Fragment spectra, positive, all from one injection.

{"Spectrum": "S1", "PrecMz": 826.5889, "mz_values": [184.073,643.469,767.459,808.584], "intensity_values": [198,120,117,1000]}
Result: Losses from the precursor: H2O to 808.584. Tentatively the lipid PC 38:4;O (C46H84NO9P, [M+H]+). This ion alone may not settle the call. Retention 335 s.

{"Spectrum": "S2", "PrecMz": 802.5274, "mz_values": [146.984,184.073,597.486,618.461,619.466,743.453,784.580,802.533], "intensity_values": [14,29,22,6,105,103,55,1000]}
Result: Probably PC 36:5, C44H78NO8P, as [M+Na]+. Retention 336 s.

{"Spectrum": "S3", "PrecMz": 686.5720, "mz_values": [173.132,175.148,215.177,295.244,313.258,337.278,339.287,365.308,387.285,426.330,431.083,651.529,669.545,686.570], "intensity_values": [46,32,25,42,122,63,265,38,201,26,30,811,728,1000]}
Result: Composition C43H76NO5+; not identified further. This scan alone may not settle the call. Retention 469 s.

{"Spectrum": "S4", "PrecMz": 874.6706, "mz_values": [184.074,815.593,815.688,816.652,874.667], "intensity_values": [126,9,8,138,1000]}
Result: Ion formula probably C52H93NO7P+. Retention 484 s.

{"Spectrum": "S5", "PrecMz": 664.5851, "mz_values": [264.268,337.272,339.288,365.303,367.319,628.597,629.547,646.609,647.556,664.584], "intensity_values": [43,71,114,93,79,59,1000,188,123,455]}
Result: Composition C41H78NO5+; not identified further. This scan alone may not settle the call. Retention 497 s.

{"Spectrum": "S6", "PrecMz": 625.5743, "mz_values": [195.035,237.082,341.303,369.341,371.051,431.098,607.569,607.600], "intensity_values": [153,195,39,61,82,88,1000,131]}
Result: Losses from the precursor: H2O to 607.569. Ion formula probably C39H77O5+. Retention 536 s.

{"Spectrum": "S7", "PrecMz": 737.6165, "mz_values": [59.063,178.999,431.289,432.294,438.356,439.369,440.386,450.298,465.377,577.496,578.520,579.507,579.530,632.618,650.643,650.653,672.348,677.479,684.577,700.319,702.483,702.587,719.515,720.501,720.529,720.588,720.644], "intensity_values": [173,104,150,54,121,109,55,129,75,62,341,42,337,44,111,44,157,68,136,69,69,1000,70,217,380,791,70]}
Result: Losses from the precursor: H2O + NH3 to 702.587. Ion formula probably C47H81N2O4+. This ion alone may not settle the call. Retention 548 s.

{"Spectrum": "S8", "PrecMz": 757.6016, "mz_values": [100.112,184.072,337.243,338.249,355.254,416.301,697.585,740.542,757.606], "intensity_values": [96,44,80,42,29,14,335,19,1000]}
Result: Losses from the precursor: C2H4O2 to 697.585. Fragments with one fitting formula: 100.112 C6H14N+. Retention 560 s.

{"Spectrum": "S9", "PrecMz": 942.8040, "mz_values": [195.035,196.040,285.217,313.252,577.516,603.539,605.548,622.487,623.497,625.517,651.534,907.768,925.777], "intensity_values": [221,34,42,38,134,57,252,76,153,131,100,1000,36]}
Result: Losses from the precursor: H2O + NH3 to 907.768. Ion formula probably C59H108NO7+. Retention 577 s.

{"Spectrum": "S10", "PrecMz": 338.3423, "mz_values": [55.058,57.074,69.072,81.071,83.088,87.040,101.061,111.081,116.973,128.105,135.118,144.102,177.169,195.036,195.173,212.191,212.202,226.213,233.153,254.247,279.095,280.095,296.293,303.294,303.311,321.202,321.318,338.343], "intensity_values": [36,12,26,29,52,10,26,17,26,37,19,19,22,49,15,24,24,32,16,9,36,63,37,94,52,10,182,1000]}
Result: Losses from the precursor: NH3 to 321.318. Ion formula probably C22H44NO+. Retention 588 s.

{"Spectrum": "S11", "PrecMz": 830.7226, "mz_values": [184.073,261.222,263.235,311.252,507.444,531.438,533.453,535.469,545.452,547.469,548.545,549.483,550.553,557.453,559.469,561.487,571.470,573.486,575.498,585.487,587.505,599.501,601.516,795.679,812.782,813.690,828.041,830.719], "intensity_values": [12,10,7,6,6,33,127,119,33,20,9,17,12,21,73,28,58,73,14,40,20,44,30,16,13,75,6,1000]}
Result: Composition C52H96NO6+; not identified further. Retention 593 s.

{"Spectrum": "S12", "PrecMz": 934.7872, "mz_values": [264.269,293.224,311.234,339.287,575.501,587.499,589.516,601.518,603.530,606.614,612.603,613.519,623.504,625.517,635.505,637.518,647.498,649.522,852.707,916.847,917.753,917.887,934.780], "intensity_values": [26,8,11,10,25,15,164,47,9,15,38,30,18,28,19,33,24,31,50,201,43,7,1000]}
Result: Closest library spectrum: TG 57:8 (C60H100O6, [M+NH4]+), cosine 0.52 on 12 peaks; too weak to name it. Retention 614 s.

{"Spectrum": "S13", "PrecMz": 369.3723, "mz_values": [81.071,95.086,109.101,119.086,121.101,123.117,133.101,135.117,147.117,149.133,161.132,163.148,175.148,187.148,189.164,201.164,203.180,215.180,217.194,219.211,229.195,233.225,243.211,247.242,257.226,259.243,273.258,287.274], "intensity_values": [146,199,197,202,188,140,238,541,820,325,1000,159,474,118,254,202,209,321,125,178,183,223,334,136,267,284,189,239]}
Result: Fragments with one fitting formula: 161.132 C12H17+, 147.117 C11H15+, 135.117 C10H15+. Formula candidates: C24H49O2+ (64% of fragment height). Retention 633 s.

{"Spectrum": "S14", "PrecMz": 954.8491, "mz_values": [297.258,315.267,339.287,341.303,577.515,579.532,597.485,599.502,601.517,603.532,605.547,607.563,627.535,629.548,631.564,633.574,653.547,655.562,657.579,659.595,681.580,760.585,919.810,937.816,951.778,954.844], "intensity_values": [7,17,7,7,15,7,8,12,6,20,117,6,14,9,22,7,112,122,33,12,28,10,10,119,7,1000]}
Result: Composition C61H112NO6+; not identified further. Retention 648 s.

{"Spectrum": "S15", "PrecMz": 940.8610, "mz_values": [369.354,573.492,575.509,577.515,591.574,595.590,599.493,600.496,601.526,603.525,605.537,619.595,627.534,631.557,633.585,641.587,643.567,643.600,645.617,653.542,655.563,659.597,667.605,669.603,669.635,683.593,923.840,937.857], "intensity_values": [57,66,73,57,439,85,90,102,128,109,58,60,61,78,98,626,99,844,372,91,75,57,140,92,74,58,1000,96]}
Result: Losses from the precursor: NH3 to 923.840. Ion C61H114NO5+, likely [M+NH4]+ of C61H110O5; structure open. Retention 669 s.

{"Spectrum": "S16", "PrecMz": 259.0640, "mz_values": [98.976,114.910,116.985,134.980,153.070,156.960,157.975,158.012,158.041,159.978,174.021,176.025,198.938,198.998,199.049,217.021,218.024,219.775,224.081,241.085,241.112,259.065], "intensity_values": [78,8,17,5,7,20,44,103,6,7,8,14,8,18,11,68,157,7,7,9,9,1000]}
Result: Reads as iron adduct ion (FeC13H17NO+). Retention 683 s.

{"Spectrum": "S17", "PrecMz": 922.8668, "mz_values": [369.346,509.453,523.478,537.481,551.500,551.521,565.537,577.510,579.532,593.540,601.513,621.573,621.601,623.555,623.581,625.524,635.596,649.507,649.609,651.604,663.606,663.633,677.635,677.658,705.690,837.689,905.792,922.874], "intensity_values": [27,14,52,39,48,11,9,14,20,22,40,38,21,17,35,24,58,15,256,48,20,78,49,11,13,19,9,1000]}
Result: Ion formula probably C58H114NO6+. What was isolated is the M+2 isotope of that ion. Retention 689 s.

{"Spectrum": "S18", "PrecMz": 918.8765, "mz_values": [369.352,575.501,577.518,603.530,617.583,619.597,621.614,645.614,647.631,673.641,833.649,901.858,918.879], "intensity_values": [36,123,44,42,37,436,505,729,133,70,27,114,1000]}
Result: Losses from the precursor: NH3 to 901.858. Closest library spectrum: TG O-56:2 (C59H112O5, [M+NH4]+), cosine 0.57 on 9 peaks; too weak to name it. Retention 693 s.

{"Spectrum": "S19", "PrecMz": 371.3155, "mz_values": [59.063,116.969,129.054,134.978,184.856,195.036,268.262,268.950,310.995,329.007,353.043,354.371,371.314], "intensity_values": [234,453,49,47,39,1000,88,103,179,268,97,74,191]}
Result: Ion formula probably C22H43O4+. This spectrum alone may not be enough to confirm it. Some main peaks are unassigned, so the spectrum may be mixed. Retention 753 s.

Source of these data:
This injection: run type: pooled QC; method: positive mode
Project: Metabolomics Workbench ST000695 - GNPS - Pilot metabolomics study of aromatase inhibitor associated arthralgias
